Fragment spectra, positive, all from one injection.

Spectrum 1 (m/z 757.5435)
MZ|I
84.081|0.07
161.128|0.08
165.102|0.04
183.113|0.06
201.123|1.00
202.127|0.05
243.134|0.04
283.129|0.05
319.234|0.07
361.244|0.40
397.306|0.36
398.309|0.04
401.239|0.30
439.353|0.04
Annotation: Candidate ion formulas, none certain: C38H73N6O9+ (93% of fragment height). Top candidate: [M+H]+ of C38H72N6O9. If C38H73N6O9+: assigned ions: 439.353 C25H47N2O4+, 401.239 C18H33N4O6+, 361.244 C16H33N4O5+, 319.234 C14H31N4O4+, 243.134 C11H19N2O4+, 201.123 C9H17N2O3+, 183.113 C9H15N2O2+, 161.128 C7H17N2O2+, 84.081 C5H10N+. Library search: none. tR 11.5 min.

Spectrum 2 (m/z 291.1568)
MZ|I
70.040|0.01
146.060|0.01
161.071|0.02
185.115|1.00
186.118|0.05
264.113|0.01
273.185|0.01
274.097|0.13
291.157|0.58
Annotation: Tentative composition C15H24NaO4+. Another ion of the same compound would help confirm this. tR 11.5 min.
Peak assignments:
185.115 C8H18NaO3+
291.157 C15H24NaO4+ (precursor)

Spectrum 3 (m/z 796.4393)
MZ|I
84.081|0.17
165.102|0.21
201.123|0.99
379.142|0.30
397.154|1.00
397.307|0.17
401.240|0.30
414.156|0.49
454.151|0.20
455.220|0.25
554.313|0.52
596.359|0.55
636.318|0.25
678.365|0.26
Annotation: Low-mass fragments fit 165.102 C9H13N2O+, 84.081 C5H10N+. Formula: undetermined. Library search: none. tR 11.5 min.

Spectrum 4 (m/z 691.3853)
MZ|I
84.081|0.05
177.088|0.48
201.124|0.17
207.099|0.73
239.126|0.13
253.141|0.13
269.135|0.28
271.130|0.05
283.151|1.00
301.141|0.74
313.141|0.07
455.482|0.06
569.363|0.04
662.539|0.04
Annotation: Candidate ion formulas, none certain: C32H60NaO14+ (89% of fragment height). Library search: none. tR 11.6 min.

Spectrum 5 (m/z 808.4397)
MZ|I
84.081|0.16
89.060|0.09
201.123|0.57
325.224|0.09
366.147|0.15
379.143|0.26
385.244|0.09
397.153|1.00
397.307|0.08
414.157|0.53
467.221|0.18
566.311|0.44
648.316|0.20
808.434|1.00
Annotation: Low-mass fragments fit 89.060 C4H9O2+, 84.081 C5H10N+. Formula: undetermined. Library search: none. tR 11.6 min.

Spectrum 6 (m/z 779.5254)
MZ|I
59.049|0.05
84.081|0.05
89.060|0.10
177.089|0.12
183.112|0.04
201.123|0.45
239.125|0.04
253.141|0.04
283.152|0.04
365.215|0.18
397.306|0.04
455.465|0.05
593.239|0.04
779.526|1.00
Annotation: Low-mass fragments fit 89.060 C4H9O2+, 84.081 C5H10N+, 59.049 C3H7O+. Formula: undetermined. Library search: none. tR 11.6 min.

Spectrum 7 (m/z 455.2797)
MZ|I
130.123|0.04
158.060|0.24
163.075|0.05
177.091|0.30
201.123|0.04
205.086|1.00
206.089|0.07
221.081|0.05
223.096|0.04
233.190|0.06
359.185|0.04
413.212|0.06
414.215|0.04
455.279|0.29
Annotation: Tentative composition C28H39O5+. tR 11.6 min.
Peak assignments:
163.075 C10H11O2+
177.091 C11H13O2+
205.086 C12H13O3+
221.081 C12H13O4+
223.096 C12H15O4+
233.190 C16H25O+
359.185 C21H27O5+ loss of C7H12
455.279 C28H39O5+ (precursor)

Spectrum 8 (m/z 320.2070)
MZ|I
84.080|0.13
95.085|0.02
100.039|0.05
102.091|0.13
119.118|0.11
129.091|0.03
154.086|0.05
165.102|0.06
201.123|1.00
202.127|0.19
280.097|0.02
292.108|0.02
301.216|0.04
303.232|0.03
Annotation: Low-mass fragments fit 119.118 C5H15N2O+, 102.091 C5H12NO+, 100.039 C4H6NO2+, 84.080 C5H10N+. Formula: undetermined. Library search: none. tR 11.6 min.

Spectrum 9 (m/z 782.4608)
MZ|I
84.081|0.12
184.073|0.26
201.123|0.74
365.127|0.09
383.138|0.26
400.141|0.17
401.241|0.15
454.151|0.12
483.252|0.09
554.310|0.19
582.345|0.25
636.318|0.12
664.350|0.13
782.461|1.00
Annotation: Low-mass fragments fit 84.081 C5H10N+. Formula: undetermined. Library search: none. tR 11.7 min.

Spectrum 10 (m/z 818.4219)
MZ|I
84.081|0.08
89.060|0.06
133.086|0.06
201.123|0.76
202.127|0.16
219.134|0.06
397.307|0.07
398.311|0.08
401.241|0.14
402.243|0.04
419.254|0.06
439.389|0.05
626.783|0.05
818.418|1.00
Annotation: Low-mass fragments fit 133.086 C6H13O3+, 89.060 C4H9O2+, 84.081 C5H10N+. Formula: undetermined. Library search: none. tR 11.7 min.

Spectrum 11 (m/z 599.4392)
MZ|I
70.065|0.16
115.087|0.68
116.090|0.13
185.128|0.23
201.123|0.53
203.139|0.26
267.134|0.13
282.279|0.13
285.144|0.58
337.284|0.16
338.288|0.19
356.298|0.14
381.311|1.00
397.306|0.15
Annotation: Low-mass fragments fit 115.087 C5H11N2O+, 70.065 C4H8N+. Formula: undetermined. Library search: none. tR 11.7 min.

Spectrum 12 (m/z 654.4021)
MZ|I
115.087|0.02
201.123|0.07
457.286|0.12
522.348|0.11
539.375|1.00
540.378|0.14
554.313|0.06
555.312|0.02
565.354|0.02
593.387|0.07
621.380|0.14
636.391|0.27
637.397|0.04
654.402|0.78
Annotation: Precursor loses H2O to 636.391. Formula: undetermined. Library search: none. tR 11.7 min.

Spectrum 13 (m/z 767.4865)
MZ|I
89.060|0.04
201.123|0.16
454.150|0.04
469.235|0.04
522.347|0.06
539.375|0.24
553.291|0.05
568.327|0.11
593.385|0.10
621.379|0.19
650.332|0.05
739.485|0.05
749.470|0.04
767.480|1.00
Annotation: Low-mass fragments fit 89.060 C4H9O2+. Formula: undetermined. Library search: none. tR 11.7 min.

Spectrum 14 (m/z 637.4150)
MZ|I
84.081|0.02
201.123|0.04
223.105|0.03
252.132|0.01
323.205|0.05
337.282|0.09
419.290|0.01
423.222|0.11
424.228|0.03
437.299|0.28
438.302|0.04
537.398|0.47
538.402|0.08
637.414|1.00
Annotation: Ion C31H58N4NaO8+, likely [M+Na]+ of C31H58N4O8; structure open. Another ion of the same compound would help confirm this. tR 11.8 min.
Peak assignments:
201.123 C9H17N2O3+
223.105 C9H16N2NaO3+
423.222 C18H32N4NaO6+
637.414 C31H58N4NaO8+ (precursor)

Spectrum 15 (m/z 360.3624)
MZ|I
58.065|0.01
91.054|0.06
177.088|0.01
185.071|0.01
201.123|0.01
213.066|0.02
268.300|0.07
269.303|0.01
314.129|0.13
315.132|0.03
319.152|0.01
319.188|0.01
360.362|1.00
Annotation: Ion formula C25H46N+; adduct and structure open. tR 11.8 min.

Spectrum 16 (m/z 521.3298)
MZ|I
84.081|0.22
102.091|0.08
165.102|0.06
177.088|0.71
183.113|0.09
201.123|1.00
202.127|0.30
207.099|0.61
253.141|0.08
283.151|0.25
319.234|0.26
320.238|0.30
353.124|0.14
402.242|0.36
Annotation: Low-mass fragments fit 165.102 C9H13N2O+, 102.091 C5H12NO+, 84.081 C5H10N+. Formula: undetermined. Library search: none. tR 11.8 min.

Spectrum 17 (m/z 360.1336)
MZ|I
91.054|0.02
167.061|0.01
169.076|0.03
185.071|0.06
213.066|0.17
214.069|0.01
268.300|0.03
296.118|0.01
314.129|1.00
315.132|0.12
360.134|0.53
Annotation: Tentatively O=C(NC(Cc1ccccc1)C(=O)O)c1nccc2c1[nH]c1ccccc12 (C21H17N3O3, [M+H]+). tR 11.8 min.
Structure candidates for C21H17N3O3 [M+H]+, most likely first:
O=C(NC(Cc1ccccc1)C(=O)O)c1nccc2c1[nH]c1ccccc12, p=63%
O=C(NC(Cc1ccccc1)C(=O)O)c1cc2c(cn1)[nH]c1ccccc12, p=4%
none of these, p=33%
Peak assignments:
185.071 C11H9N2O+
213.066 C12H9N2O2+
314.129 C20H16N3O+ loss of CH2O2
360.134 C21H18N3O3+ (precursor)

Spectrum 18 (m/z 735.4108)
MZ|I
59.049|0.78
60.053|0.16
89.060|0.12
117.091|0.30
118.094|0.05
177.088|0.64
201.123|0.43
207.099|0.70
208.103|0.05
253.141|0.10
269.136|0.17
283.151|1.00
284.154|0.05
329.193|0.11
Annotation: Low-mass fragments fit 89.060 C4H9O2+, 59.049 C3H7O+. Formula: undetermined. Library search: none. tR 11.8 min.

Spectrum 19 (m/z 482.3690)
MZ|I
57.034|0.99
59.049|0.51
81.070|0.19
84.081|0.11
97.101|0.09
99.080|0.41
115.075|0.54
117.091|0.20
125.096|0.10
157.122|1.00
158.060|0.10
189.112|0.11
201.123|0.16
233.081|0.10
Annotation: Ion C24H52NO8+, likely [M+NH4]+ of C24H48O8; structure open. tR 11.8 min.
Structure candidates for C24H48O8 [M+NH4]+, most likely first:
C=CCOCC(C)OCC(C)OCC(C)OCC(C)OCC(C)OCC(C)OCC(C)O (in silico), p=22%
none of these, p=78%
Peak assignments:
57.034 C3H5O+
59.049 C3H7O+
81.070 C6H9+
97.101 C7H13+
99.080 C6H11O+
115.075 C6H11O2+
117.091 C6H13O2+
125.096 C8H13O+
157.122 C9H17O2+
158.060 C10H8NO+
189.112 C9H17O4+

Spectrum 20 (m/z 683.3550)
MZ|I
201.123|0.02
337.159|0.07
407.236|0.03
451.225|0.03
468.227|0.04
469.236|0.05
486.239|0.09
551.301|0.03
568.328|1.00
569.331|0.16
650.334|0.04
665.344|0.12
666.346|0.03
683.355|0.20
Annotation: Precursor loses H2O to 665.344. Formula: undetermined. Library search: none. tR 11.9 min.

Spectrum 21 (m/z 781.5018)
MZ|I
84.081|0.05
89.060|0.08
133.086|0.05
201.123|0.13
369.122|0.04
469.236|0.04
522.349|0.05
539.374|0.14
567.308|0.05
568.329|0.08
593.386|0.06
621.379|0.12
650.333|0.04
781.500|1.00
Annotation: Low-mass fragments fit 133.086 C6H13O3+, 89.060 C4H9O2+, 84.081 C5H10N+. Formula: undetermined. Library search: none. tR 12.0 min.

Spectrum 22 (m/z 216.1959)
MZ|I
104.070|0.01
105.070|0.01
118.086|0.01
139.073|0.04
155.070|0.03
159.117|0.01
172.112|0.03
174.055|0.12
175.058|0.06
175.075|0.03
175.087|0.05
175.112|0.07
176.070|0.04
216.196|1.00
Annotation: Tentative composition C12H26NO2+. tR 12.0 min.

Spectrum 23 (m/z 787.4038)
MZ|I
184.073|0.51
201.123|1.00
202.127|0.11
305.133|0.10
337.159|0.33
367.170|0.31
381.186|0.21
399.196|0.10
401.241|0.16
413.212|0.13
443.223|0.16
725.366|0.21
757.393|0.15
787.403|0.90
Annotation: Precursor loses CH2O to 757.393. Formula: undetermined. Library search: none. tR 12.0 min.

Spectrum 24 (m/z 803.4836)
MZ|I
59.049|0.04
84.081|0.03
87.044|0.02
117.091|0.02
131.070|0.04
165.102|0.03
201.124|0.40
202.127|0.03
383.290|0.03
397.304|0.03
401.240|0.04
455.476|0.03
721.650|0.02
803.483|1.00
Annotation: Low-mass fragments fit 165.102 C9H13N2O+, 131.070 C6H11O3+, 117.091 C6H13O2+, 87.044 C4H7O2+, 84.081 C5H10N+, 59.049 C3H7O+. Formula: undetermined. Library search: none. tR 12.0 min.

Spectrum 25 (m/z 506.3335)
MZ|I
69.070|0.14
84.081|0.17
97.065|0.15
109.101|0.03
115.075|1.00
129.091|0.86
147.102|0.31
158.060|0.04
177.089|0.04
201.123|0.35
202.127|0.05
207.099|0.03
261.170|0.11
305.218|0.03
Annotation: Tentative composition C25H48NO9+. tR 12.0 min.
Peak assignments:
69.070 C5H9+
97.065 C6H9O+
115.075 C6H11O2+
129.091 C7H13O2+
147.102 C7H15O3+
261.170 C13H25O5+

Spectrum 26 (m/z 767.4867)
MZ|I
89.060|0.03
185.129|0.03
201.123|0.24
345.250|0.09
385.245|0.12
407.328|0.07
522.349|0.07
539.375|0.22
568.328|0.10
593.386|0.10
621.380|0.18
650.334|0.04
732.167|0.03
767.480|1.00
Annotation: Low-mass fragments fit 89.060 C4H9O2+. Formula: undetermined. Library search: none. tR 12.1 min.

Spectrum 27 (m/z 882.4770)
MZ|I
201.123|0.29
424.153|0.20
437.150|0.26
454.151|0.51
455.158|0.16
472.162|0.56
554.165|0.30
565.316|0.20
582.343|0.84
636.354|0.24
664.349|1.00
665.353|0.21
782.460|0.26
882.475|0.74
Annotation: Formula: undetermined. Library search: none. tR 12.1 min.

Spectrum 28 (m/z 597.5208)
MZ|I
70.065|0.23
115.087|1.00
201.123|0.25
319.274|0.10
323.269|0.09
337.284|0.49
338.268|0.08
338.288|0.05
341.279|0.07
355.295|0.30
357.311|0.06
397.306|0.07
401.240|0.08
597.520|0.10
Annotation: Tentatively 5-amino-2-(7-octadecanoyloxydodecanoylamino)pentanoic acid, CCCCCCCCCCCCCCCCCC(=O)OC(CCCCC)CCCCCC(=O)NC(CCCN)C(=O)O or a related isomer (C35H68N2O5, [M+H]+). Likely class: Carboxylic acids and derivatives. tR 12.1 min.
Peak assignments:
70.065 C4H8N+
115.087 C5H11N2O+
201.123 C9H17N2O3+
319.274 C20H35N2O+
323.269 C19H35N2O2+
337.284 C20H37N2O2+
338.268 C20H36NO3+
341.279 C19H37N2O3+
355.295 C20H39N2O3+
357.311 C20H41N2O3+
397.306 C22H41N2O4+
597.520 C35H69N2O5+ (precursor)

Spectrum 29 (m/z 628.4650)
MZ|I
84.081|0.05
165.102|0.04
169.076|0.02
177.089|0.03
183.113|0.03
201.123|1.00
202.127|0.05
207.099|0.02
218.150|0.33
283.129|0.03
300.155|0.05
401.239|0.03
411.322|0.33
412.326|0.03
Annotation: Low-mass fragments fit 84.081 C5H10N+. Formula: undetermined. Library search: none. tR 12.1 min.

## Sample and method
Source: Micromonospora chokoriensis
Instrument: Q Exactive
Preparation in this study: Bligh and Dyer liquid-liquid extraction of agar-grown cultures; dried lower layer reconstituted in methanol; LC-MS/MS on Q Exactive.
Medium: A1 agar
Method: Q Exactive
Extract: Bligh and Dyer extraction, lower layer, methanol reconstituted
Title: Micromonospora DesFerrioxamines
Tags: Micromonospora, Desferrioxamine, Ferrioxamine
MassIVE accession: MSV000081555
